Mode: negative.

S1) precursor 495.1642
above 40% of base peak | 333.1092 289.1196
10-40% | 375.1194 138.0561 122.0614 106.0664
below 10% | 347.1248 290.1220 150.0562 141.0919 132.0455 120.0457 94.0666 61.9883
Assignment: Small ions: 138.0561 C7H8NO2-, 122.0614 C7H8NO-, 106.0664 C7H8N-. No formula scored well. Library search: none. Energy setting: 27.5.

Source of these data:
Organism listed for the study: Schisandra chinensis
Instrument: Q Exactive
Dataset: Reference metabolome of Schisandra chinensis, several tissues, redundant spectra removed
